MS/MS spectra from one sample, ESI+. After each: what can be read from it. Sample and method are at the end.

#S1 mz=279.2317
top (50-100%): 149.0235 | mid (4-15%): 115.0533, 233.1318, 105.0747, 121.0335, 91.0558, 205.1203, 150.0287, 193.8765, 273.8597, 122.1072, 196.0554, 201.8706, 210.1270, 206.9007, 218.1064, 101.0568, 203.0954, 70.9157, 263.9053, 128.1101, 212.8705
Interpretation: Ion formula C18H31O2+; adduct and structure open. A better scan would help confirm this. Some main peaks are unassigned, so the spectrum may be mixed. RT 480 s.

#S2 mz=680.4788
top (50-100%): 495.2649 [C30H40O4P+], 551.3262 [C34H48O4P+], 663.4514 [C42H64O4P+ loss of NH3], 607.3896 [C38H56O4P+ loss of C4H11N] | high (15-50%): 552.3324, 496.2685, 439.2005 [C26H32O4P+], 664.4583, 608.3972 | mid (4-15%): 440.2089, 553.3348, 665.4459, 663.5251, 677.4338, 307.1038, 497.2646, 515.3435, 609.3992, 678.4382, 170.9645, 236.0051, 361.1138
Interpretation: Likely Tris(2,4-di-tert-butylphenyl)phosphate, CC(C)(C)c1ccc(OP(=O)(Oc2ccc(C(C)(C)C)cc2C(C)(C)C)Oc2ccc(C(C)(C)C)cc2C(C)(C)C)c(C(C)(C)C)c1 (C42H63O4P, [M+NH4]+). RT 658 s.
Structure candidates for C42H63O4P [M+NH4]+, most likely first: Tris(2,4-di-tert-butylphenyl)phosphate, CC(C)(C)c1ccc(OP(=O)(Oc2ccc(C(C)(C)C)cc2C(C)(C)C)Oc2ccc(C(C)(C)C)cc2C(C)(C)C)c(C(C)(C)C)c1: 78% | not listed: 22%

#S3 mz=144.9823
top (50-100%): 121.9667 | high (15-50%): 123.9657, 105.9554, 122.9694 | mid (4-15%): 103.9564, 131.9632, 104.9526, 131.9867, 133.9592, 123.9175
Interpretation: Reads as inorganic or metal-containing ion. RT 704 s.

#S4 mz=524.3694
top (50-100%): 184.0735 [C5H15NO4P+] | high (15-50%): 104.1056 [C5H14NO+], 524.3665 [precursor] | mid (4-15%): 464.0780, 506.3719, 341.3029 [C21H41O3+], 218.0908, 153.0208, 249.2597 [C18H33+], 301.1350, 348.2141, 115.8436, 171.0320, 86.0975 [C5H12N+], 342.3073, 181.0216, 265.8757, 155.0214, 143.0168, 173.0215 [C3H10O6P+], 268.9182, 186.0819
Interpretation: Best ion formula, uncertain: C26H55NO7P+. RT 430 s.

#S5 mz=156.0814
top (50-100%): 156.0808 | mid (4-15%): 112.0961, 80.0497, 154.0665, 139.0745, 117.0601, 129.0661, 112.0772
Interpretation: Best ion formula, uncertain: C11H10N+. RT 683 s.

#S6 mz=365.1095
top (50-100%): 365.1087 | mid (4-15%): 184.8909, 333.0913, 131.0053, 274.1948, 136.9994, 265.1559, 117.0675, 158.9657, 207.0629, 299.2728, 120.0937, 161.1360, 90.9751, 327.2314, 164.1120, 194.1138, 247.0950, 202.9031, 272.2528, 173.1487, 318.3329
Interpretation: Best ion formula, uncertain: C12H22NaO11+. A better scan would help confirm this. RT 587 s.

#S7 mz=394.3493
top (50-100%): 394.3490 [precursor] | high (15-50%): 134.0978 [C9H12N+], 322.2555 [C23H32N+ loss of C5H12] | mid (4-15%): 323.2599, 135.1003 | low (0-4%): 106.0647 [C7H8N+], 264.2692 [C18H34N+], 355.2560, 173.0176, 109.1037, 117.0974, 324.2632, 151.1049, 207.1053, 111.0281, 179.1056, 131.0005, 158.0807, 223.8486, 233.9015, 392.1975, 133.0928
Interpretation: C28H44N+; most likely C28H43N as [M+H]+. No structure assigned. A better scan would help confirm this. RT 590 s.
Structure candidates for C28H43N [M+H]+, most likely first: DODPA, CC(C)(C)CC(C)(C)c1ccc(Nc2ccc(C(C)(C)CC(C)(C)C)cc2)cc1: 30% | not listed: 70%

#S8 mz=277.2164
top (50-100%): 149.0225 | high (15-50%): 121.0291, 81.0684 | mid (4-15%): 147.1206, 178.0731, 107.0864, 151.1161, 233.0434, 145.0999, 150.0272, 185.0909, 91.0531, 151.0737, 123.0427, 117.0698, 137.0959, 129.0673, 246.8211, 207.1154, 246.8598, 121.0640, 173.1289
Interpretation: Best ion formula, uncertain: C18H29O2+. Some main peaks are unassigned, so the spectrum may be mixed. RT 464 s.

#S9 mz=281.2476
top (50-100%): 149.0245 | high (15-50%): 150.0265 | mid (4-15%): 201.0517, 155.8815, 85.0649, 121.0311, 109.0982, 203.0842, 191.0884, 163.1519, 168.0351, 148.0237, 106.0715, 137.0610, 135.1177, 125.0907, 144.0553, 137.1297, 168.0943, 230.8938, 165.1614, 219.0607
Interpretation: Best ion formula, uncertain: C18H33O2+. A better scan would help confirm this. Some main peaks are unassigned, so the spectrum may be mixed. RT 450 s.

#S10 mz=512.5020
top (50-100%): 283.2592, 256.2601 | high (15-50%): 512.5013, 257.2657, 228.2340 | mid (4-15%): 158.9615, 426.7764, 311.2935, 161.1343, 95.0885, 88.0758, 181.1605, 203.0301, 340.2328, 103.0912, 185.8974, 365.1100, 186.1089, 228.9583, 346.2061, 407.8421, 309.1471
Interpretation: Best ion formula, uncertain: C32H66NO3+. A better scan would help confirm this. Some main peaks are unassigned, so the spectrum may be mixed. RT 530 s.

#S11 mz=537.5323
top (50-100%): 282.2795 [C18H36NO+] | high (15-50%): 283.2783, 299.3047 [C18H39N2O+] | mid (4-15%): 535.3237, 311.2922 [C20H39O2+], 281.2932 [C18H37N2+], 162.9992, 203.2390, 303.0044, 95.0824, 211.1330, 187.1456 [C9H19N2O2+], 409.1785, 312.9463, 271.9604, 534.3280, 132.9972, 309.1040, 461.2881, 195.1149, 220.1083, 273.0272
Interpretation: Tentatively N-[2-(hexadecanoylamino)ethyl]hexadecanamide, CCCCCCCCCCCCCCCC(=O)NCCNC(=O)CCCCCCCCCCCCCCC or a related isomer (C34H68N2O2, [M+H]+). A better scan would help confirm this. RT 676 s.
Structure candidates for C34H68N2O2 [M+H]+, most likely first: N-[2-(hexadecanoylamino)ethyl]hexadecanamide, CCCCCCCCCCCCCCCC(=O)NCCNC(=O)CCCCCCCCCCCCCCC: 69% | not listed: 31%

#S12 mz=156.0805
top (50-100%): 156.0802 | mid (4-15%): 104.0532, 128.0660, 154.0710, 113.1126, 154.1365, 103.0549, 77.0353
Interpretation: Ion formula C11H10N+; adduct and structure open. A better scan would help confirm this. RT 728 s.

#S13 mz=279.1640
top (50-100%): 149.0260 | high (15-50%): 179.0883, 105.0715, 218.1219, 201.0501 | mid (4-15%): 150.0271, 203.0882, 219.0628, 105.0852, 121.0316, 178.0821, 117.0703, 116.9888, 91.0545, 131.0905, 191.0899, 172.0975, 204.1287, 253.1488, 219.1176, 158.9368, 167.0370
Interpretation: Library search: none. Formula: undetermined. By mass alone: 117.0703 C9H9+. RT 582 s.

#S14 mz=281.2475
top (50-100%): 149.0231, 109.1002 [C8H13+], 147.1165 [C11H15+], 121.1008 [C9H13+] | high (15-50%): 119.0846 [C9H11+], 245.2254 [C18H29+ loss of 2 H2O], 95.0847 [C7H11+], 133.1009 [C10H13+], 91.0531 [C7H7+], 93.0714 [C7H9+], 135.1164 [C10H15+], 175.1496, 105.0689 [C8H9+], 111.1149, 189.1642, 161.1343, 150.0318, 151.1473 [C11H19+], 107.0863 [C8H11+], 151.1113 [C10H15O+] | mid (4-15%): 219.2182, 110.1045
Interpretation: C18H33O2+; most likely C18H32O2 as [M+H]+. No structure assigned. RT 483 s.

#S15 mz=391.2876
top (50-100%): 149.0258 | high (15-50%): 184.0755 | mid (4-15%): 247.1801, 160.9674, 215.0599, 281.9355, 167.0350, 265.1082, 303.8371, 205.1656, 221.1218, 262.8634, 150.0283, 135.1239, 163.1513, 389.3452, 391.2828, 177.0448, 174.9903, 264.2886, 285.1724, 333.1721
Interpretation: Best ion formula, uncertain: C24H39O4+. Some main peaks are unassigned, so the spectrum may be mixed. RT 554 s.

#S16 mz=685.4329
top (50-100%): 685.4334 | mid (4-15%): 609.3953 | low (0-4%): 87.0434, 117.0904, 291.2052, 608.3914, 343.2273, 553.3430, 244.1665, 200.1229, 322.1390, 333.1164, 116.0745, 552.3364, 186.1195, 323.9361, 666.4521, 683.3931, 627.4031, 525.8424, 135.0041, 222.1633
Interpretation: Best ion formula, uncertain: C42H63NaO4P+. Another ion of the same compound would help confirm this. RT 655 s.

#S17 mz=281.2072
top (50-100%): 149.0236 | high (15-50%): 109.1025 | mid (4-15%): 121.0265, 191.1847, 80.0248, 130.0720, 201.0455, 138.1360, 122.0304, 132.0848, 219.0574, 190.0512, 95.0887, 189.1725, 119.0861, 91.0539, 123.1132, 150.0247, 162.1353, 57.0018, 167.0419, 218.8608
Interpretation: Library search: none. Formula: undetermined. By mass alone: 119.0861 C9H11+, 109.1025 C8H13+. RT 444 s.

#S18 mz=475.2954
top (50-100%): 251.0466 [C12H12O4P+], 363.1735 [C20H28O4P+], 307.1077 [C16H20O4P+] | high (15-50%): 308.1132, 420.2316 | mid (4-15%): 252.0519, 148.9320, 217.0353, 188.9975, 283.1349, 364.1710, 158.9667, 307.1758, 304.3360, 133.9740, 76.9604, 259.1160, 307.1397, 135.0021, 230.1362, 257.1420, 365.1688
Interpretation: Tentatively bis(2,4-ditert-butylphenyl) hydrogen phosphate, CC(C)(C)c1ccc(OP(=O)(O)Oc2ccc(C(C)(C)C)cc2C(C)(C)C)c(C(C)(C)C)c1 (C28H43O4P, [M+H]+). Likely class: Organic phosphoric acids and derivatives. A better scan would help confirm this. RT 492 s.
Structure candidates for C28H43O4P [M+H]+, most likely first: bis(2,4-ditert-butylphenyl) hydrogen phosphate, CC(C)(C)c1ccc(OP(=O)(O)Oc2ccc(C(C)(C)C)cc2C(C)(C)C)c(C(C)(C)C)c1: 52% | not listed: 48%

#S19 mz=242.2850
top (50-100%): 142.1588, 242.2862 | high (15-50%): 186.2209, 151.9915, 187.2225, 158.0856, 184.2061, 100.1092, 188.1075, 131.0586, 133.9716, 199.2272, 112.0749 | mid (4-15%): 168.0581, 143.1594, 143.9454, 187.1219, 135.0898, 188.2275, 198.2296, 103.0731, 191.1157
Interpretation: Tentatively Tetrabutylammonium, CCCC[N+](CCCC)(CCCC)CCCC (C16H36N, [M]+). Some main peaks are unassigned, so the spectrum may be mixed. RT 661 s.

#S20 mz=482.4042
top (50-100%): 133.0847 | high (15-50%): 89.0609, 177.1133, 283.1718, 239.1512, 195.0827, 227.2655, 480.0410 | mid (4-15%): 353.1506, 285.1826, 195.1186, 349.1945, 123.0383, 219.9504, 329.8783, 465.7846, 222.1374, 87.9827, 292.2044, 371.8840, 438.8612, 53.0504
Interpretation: Best ion formula, uncertain: C25H56NO7+. The call may need more than this one scan. Some main peaks are unassigned, so the spectrum may be mixed. RT 457 s.

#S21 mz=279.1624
top (50-100%): 149.0245 [C8H5O3+] | high (15-50%): 201.0483 | mid (4-15%): 219.0567, 121.0323, 150.0265, 107.0885, 233.1443, 134.0653, 206.1062, 178.0868, 245.1122, 106.0727, 155.0851, 167.0412, 138.0744, 203.0978, 202.0736, 204.1019, 137.1719, 221.0094, 251.8523, 218.1145
Interpretation: Ion formula C16H23O4+; adduct and structure open. A better scan would help confirm this. RT 553 s.

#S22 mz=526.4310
top (50-100%): 133.0864, 89.0594, 327.2061 | high (15-50%): 283.1774 [C12H27O7+], 328.2043, 177.1127, 210.1012 | mid (4-15%): 291.2296, 297.0765, 99.0426 [C5H7O2+], 111.0608, 45.0221, 171.0140 [C3H7O8+], 407.9067, 267.0374, 442.2318, 286.9843, 89.0262, 151.0940, 107.9675, 215.0134, 442.9093
Interpretation: C27H60NO8+; most likely C27H56O8 as [M+NH4]+. No structure assigned. Likely class: Organooxygen compounds. A better scan would help confirm this. RT 455 s.
Structure candidates for C27H56O8 [M+NH4]+, most likely first: CCCCCCCCCCCCCOCCOCCOCCOCCOCCOCCOCCO: 15% | CCCCCCCCCCCC(C)OCCOCCOCCOCCOCCOCCOCCO (in silico): 8% | not listed: 77%

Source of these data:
Organism: Homo sapiens
Acquired on: maXis
Method: RPLC positive mode, maXis impact HD
Material: breast milk
Dataset: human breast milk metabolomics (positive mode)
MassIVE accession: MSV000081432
